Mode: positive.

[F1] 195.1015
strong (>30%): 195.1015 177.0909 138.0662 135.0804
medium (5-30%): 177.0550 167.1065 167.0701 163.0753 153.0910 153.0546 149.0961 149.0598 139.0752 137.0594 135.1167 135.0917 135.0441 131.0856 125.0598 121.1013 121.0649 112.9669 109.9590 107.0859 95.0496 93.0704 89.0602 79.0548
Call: Likely formula C11H14O3 ([M+H]+, ion C11H15O3+). Confidence 0.88. Observed at 4.0 min.
Peak assignments: 79.0548 = C6H7+; 93.0704 = C7H9+; 95.0496 = C6H7O+; 107.0859 = C8H11+ (C3H4O3 lost); 121.0649 = C8H9O+ (C3H6O2 lost); 121.1013 = C9H13+ (C2H2O3 lost); 125.0598 = C7H9O2+ (C4H6O lost); 131.0856 = C10H11+ (CH2O2 + H2O lost); 135.0441 = C8H7O2+ (C3H8O lost); 135.0804 = C9H11O+ (C2H4O2 lost); 137.0594 = C8H9O2+ (C3H6O lost); 139.0752 = C8H11O2+ (C3H4O lost); 149.0598 = C9H9O2+ (C2H6O lost); 149.0961 = C10H13O+ (CH2O2 lost); 153.0546 = C8H9O3+ (C3H6 lost); 153.0910 = C9H13O2+ (C2H2O lost); 163.0753 = C10H11O2+ (CH4O lost); 167.0701 = C9H11O3+ (C2H4 lost); 167.1065 = C10H15O2+ (CO lost); 177.0909 = C11H13O2+ (H2O lost); 195.1015 = C11H15O3+ (precursor)

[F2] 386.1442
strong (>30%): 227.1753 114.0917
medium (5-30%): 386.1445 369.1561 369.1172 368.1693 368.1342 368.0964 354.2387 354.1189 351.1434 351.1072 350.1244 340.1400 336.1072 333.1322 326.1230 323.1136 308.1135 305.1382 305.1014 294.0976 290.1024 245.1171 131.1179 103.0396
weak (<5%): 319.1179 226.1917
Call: Best ion formula, uncertain: C17H29BrN3O2+. Confidence 0.53. Observed at 4.1 min.
Peak assignments: 114.0917 = C6H12NO+; 131.1179 = C6H15N2O+; 226.1917 = C12H24N3O+; 227.1753 = C12H23N2O2+; 326.1230 = C15H25BrN3+ (C2H4O2 lost); 336.1072 = C16H23BrN3+ (CH6O2 lost); 340.1400 = C16H27BrN3+ (CH2O2 lost); 350.1244 = C17H25BrN3+ (2 H2O lost); 351.1072 = C17H24BrN2O+ (H2O + NH3 lost); 354.1189 = C16H25BrN3O+ (CH4O lost); 368.1342 = C17H27BrN3O+ (H2O lost); 369.1172 = C17H26BrN2O2+ (NH3 lost); 386.1445 = C17H29BrN3O2+ (precursor)

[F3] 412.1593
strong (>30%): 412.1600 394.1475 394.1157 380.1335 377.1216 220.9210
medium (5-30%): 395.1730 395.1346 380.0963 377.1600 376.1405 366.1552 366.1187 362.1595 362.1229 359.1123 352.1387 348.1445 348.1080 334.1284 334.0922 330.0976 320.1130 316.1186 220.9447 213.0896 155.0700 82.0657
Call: Losses from the precursor: NH3 to 395.1346, CH4O to 380.1335, C2H6O to 366.1187, CH2O2 + H2O to 348.1445. By mass alone: 82.0657 C5H8N+. No formula scored well. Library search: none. Observed at 4.0 min.

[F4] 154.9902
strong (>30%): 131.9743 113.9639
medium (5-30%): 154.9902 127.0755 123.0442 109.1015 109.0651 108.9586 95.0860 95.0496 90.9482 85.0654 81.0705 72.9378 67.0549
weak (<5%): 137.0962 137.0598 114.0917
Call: Likely inorganic or metal-containing ion. Confidence 0.80. Observed at 4.1 min.

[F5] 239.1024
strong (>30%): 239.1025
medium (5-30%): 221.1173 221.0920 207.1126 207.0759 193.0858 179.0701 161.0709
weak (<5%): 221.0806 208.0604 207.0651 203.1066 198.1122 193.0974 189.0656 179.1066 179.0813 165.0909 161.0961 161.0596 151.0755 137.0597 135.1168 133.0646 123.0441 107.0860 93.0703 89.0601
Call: Likely formula C11H14N2O4 ([M+H]+, ion C11H15N2O4+). Confidence 0.82. Observed at 4.0 min.
Peak assignments: 89.0601 = C4H9O2+; 93.0703 = C7H9+; 107.0860 = C8H11+; 123.0441 = C7H7O2+; 133.0646 = C9H9O+; 135.1168 = C10H15+; 137.0597 = C8H9O2+; 151.0755 = C9H11O2+ (C2H4N2O2 lost); 161.0596 = C10H9O2+ (CH6N2O2 lost); 161.0709 = C9H9N2O+ (C2H6O3 lost); 165.0909 = C10H13O2+ (CH2N2O2 lost); 179.0701 = C10H11O3+ (CH4N2O lost); 179.0813 = C9H11N2O2+ (C2H4O2 lost); 189.0656 = C10H9N2O2+ (CH6O2 lost); 193.0974 = C10H13N2O2+ (CH2O2 lost); 207.0759 = C10H11N2O3+ (CH4O lost); 208.0604 = C10H10NO4+ (CH5N lost); 221.0920 = C11H13N2O3+ (H2O lost); 239.1025 = C11H15N2O4+ (precursor)

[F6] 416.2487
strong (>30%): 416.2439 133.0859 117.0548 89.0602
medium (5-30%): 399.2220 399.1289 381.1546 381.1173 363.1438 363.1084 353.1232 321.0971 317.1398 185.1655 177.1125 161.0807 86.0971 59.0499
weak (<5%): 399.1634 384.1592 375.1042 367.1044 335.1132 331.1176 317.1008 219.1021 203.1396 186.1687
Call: By mass alone: 133.0859 C6H13O3+, 117.0548 C5H9O3+, 89.0602 C4H9O2+, 86.0971 C5H12N+. Tentative formulas, best first: C17H38NO10+, score 0.50. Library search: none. Observed at 3.9 min.

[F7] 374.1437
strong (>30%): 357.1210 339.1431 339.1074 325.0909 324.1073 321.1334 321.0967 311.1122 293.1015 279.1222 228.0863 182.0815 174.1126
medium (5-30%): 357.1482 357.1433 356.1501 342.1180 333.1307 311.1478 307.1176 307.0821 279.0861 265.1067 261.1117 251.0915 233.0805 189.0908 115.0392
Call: Best ion formula, uncertain: C16H24NO9+. A better scan would help confirm this. Confidence 0.72. Observed at 4.1 min.
Peak assignments: 115.0392 = C5H7O3+; 174.1126 = C8H16NO3+; 182.0815 = C9H12NO3+; 189.0908 = C12H13O2+; 228.0863 = C10H14NO5+; 233.0805 = C13H13O4+; 251.0915 = C13H15O5+; 261.1117 = C15H17O4+; 265.1067 = C14H17O5+; 279.0861 = C14H15O6+ (C2H9NO3 lost); 307.0821 = C15H15O7+ (CH9NO2 lost); 321.0967 = C16H17O7+ (2 H2O + NH3 lost); 339.1074 = C16H19O8+ (H2O + NH3 lost); 342.1180 = C15H20NO8+ (CH4O lost); 357.1433 = C16H23NO8+•

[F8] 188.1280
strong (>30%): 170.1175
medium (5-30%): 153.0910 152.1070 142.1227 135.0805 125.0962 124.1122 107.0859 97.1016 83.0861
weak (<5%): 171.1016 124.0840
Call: Tentatively 9-amino-9-oxononanoic acid, NC(=O)CCCCCCCC(=O)O (C9H17NO3, [M+H]+). Confidence 0.53. Observed at 3.9 min.
Candidates for C9H17NO3 [M+H]+, with the chance of each: 9-amino-9-oxononanoic acid, NC(=O)CCCCCCCC(=O)O, p=0.53; 8-amino-7-oxononanoic acid, CC(N)C(=O)CCCCCC(=O)O, p=0.07; 8-amino-2-methyl-8-oxooctanoic acid, CC(CCCCCC(N)=O)C(=O)O, p=0.05; something else, p=0.35
Peak assignments: 83.0861 = C6H11+; 97.1016 = C7H13+ (C2H5NO3 lost); 107.0859 = C8H11+ (CH7NO3 lost); 124.1122 = C8H14N+ (CH2O2 + H2O lost); 125.0962 = C8H13O+ (CH5NO2 lost); 135.0805 = C9H11O+ (2 H2O + NH3 lost); 142.1227 = C8H16NO+ (CH2O2 lost); 152.1070 = C9H14NO+ (2 H2O lost); 153.0910 = C9H13O2+ (H2O + NH3 lost); 170.1175 = C9H16NO2+ (H2O lost); 171.1016 = C9H15O3+ (NH3 lost)

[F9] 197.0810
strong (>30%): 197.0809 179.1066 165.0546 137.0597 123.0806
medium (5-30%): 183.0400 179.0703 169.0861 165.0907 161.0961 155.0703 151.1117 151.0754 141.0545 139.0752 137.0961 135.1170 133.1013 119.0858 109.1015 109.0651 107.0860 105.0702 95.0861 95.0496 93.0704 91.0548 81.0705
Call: Losses from the precursor: CH4O to 165.0546, CH2O2 to 151.0754, C2H4O2 to 137.0597, C2H2O3 to 123.0806. By mass alone: 155.0703 C8H11O3+, 141.0545 C7H9O3+, 137.0961 C9H13O+, 123.0806 C8H11O+, 119.0858 C9H11+, 109.1015 C8H13+, 109.0651 C7H9O+, 107.0860 C8H11+, 105.0702 C8H9+, 95.0861 C7H11+, 95.0496 C6H7O+, 93.0704 C7H9+, 91.0548 C7H7+, 81.0705 C6H9+. No formula scored well. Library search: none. Observed at 4.0 min.

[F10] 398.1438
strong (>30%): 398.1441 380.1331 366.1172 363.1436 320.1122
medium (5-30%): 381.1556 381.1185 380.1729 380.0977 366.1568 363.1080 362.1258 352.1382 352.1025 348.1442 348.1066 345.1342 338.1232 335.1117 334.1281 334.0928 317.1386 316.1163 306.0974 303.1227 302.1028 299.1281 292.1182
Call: Best ion formula, uncertain: C18H24NO9+. Observed at 4.1 min.

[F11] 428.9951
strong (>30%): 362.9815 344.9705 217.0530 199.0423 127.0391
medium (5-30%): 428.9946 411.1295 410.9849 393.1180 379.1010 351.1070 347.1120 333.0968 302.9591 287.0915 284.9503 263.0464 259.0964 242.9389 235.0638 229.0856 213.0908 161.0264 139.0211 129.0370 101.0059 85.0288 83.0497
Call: Losses from the precursor: H2O to 410.9849. By mass alone: 127.0391 C6H7O3+, 85.0288 C4H5O2+, 83.0497 C5H7O+. No formula scored well. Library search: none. Observed at 4.0 min.

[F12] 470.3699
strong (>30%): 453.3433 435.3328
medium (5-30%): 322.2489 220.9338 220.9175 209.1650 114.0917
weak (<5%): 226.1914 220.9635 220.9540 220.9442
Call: Tentatively O=C1CCCCCNC(=O)CCCCCNC(=O)CCCCCNC(=O)CCCCCN1 (C24H44N4O4, [M+NH4]+). Confidence 0.61. Observed at 3.9 min.
Candidates for C24H44N4O4 [M+NH4]+, with the chance of each: O=C1CCCCCNC(=O)CCCCCNC(=O)CCCCCNC(=O)CCCCCN1, p=0.61; something else, p=0.39
Peak assignments: 114.0917 = C6H12NO+; 209.1650 = C12H21N2O+; 322.2489 = C18H32N3O2+; 435.3328 = C24H43N4O3+ (H2O + NH3 lost); 453.3433 = C24H45N4O4+ (NH3 lost)

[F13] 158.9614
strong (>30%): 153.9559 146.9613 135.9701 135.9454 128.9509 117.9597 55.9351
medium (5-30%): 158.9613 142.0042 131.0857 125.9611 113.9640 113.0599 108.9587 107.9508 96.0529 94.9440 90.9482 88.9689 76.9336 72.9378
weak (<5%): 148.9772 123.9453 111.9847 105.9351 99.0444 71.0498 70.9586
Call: Likely inorganic or metal-containing ion. Confidence 0.80. Observed at 4.0 min.

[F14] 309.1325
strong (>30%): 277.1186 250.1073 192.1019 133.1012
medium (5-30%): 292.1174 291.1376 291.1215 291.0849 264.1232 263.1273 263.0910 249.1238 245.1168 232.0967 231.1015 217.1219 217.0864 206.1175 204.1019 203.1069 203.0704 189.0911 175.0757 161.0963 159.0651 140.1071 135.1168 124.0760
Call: Best ion formula, uncertain: C16H21O6+. A better scan would help confirm this. Observed at 3.9 min.

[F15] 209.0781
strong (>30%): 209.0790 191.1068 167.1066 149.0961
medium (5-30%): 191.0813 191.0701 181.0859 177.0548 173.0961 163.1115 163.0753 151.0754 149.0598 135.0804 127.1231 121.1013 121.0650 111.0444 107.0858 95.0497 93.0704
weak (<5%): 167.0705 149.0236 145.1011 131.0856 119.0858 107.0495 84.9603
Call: Best ion formula, uncertain: C9H14NaO4+. Observed at 3.9 min.

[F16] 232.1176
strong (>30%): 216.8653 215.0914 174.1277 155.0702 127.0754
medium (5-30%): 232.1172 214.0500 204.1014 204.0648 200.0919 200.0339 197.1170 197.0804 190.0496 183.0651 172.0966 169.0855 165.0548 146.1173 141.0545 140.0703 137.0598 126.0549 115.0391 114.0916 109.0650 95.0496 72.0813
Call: Likely formula C10H14O5 ([M+NH4]+, ion C10H18NO5+). Confidence 0.84. Observed at 3.9 min.
Peak assignments: 95.0496 = C6H7O+; 109.0650 = C7H9O+; 115.0391 = C5H7O3+; 127.0754 = C7H11O2+; 137.0598 = C8H9O2+ (C2H9NO3 lost); 141.0545 = C7H9O3+ (C3H9NO2 lost); 155.0702 = C8H11O3+ (C2H7NO2 lost); 165.0548 = C9H9O3+ (CH9NO2 lost); 169.0855 = C9H13O3+ (CH5NO2 lost); 172.0966 = C8H14NO3+ (C2H4O2 lost); 183.0651 = C9H11O4+ (CH7NO lost); 197.0804 = C10H13O4+ (H2O + NH3 lost); 200.0919 = C9H14NO4+ (CH4O lost); 215.0914 = C10H15O5+ (NH3 lost); 232.1172 = C10H18NO5+ (precursor)

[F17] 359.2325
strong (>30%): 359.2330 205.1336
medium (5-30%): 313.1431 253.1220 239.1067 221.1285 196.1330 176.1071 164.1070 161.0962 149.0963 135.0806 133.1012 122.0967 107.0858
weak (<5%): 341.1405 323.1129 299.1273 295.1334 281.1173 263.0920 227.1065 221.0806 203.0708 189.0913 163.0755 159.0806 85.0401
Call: The ion is C21H31N2O3+. A better scan would help confirm this. Confidence 0.91. Observed at 4.0 min.
Peak assignments: 85.0401 = C3H5N2O+; 107.0858 = C8H11+; 122.0967 = C8H12N+; 133.1012 = C10H13+; 135.0806 = C9H11O+; 149.0963 = C10H13O+; 159.0806 = C11H11O+; 161.0962 = C11H13O+; 163.0755 = C10H11O2+; 164.1070 = C10H14NO+; 176.1071 = C11H14NO+; 189.0913 = C12H13O2+; 196.1330 = C11H18NO2+; 203.0708 = C12H11O3+; 205.1336 = C12H17N2O+; 221.1285 = C12H17N2O2+; 227.1065 = C15H15O2+; 359.2330 = C21H31N2O3+ (precursor)

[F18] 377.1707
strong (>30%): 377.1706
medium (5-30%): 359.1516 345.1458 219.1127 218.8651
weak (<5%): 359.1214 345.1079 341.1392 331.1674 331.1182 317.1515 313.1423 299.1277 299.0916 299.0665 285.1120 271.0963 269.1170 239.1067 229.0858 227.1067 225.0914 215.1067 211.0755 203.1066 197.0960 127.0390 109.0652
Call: Best ion formula, uncertain: C19H25N2O6+. Confidence 0.57. Observed at 3.9 min.
Peak assignments: 109.0652 = C7H9O+; 127.0390 = C6H7O3+; 197.0960 = C14H13O+; 203.1066 = C13H15O2+; 211.0755 = C14H11O2+; 215.1067 = C14H15O2+; 219.1127 = C12H15N2O2+; 225.0914 = C15H13O2+; 227.1067 = C15H15O2+; 229.0858 = C14H13O3+; 239.1067 = C16H15O2+; 269.1170 = C17H17O3+; 271.0963 = C16H15O4+; 285.1120 = C17H17O4+ (C2H8N2O2 lost); 299.0916 = C17H15O5+ (C2H10N2O lost); 299.1277 = C18H19O4+ (CH6N2O2 lost); 331.1182 = C18H19O6+ (CH6N2 lost); 345.1458 = C18H21N2O5+ (CH4O lost); 377.1706 = C19H25N2O6+ (precursor)

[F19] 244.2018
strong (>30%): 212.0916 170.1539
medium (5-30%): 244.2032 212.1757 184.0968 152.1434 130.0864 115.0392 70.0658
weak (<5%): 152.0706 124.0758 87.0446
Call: Best ion formula, uncertain: C12H26N3O2+. Another ion of the same compound would help confirm this. Observed at 4.0 min.

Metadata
Source given for the study: environmental samples
Preparation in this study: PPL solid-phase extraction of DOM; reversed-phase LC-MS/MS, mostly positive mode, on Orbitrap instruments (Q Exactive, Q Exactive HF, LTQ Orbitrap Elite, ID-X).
Sample metadata: method: laboratory 8; extract: PPL solid-phase extraction; material: algae extract 15% in marine DOM
Dataset: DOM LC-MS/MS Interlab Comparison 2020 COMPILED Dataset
